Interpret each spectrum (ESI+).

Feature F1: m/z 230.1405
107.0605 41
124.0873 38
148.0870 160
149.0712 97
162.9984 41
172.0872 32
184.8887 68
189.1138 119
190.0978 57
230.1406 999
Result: Tentative composition C12H16N5+. Likely class: Diazines. RT = 622 s.
Assigned peaks: 230.1406 C12H16N5+ (precursor) | 189.1138 C10H13N4+ (C2H3N lost) | 172.0872 C10H10N3+ (C2H6N2 lost) | 148.0870 C8H10N3+ (C4H6N2 lost) | 124.0873 C6H10N3+ | 107.0605 C6H7N2+

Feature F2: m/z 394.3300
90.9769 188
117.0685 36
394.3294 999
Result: Tentative composition C24H44NO3+. A better scan would help confirm this. RT = 624 s

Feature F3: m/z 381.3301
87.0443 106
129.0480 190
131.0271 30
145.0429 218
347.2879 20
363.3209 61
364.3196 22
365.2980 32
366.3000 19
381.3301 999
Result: Precursor loses H2O to 363.3209. No formula scored well. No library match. RT = 626 s

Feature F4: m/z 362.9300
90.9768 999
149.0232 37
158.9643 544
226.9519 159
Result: Likely salt cluster ion: C2H9O10SNa6+. RT = 627 s

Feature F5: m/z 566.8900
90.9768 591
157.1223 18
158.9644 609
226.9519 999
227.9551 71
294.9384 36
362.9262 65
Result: Reads as inorganic or metal-containing ion. RT = 627 s

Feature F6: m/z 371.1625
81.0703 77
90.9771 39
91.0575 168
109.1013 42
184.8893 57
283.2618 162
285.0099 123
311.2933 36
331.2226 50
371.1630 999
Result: No formula scored well. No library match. RT = 628 s

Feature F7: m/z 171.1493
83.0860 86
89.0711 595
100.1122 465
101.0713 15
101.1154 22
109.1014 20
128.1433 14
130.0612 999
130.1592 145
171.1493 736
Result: C9H19N2O+; most likely C9H18N2O as [M+H]+. No structure assigned. RT = 629 s

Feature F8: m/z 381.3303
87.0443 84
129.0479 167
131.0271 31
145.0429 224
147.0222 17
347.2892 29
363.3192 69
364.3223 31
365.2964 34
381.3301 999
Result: Precursor loses H2O to 363.3192. No formula scored well. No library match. RT = 631 s

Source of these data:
MS platform: Q Exactive
This injection: method: positive mode; run type: blank
Dataset: Marine DOM Hawaii K-Bay Survey
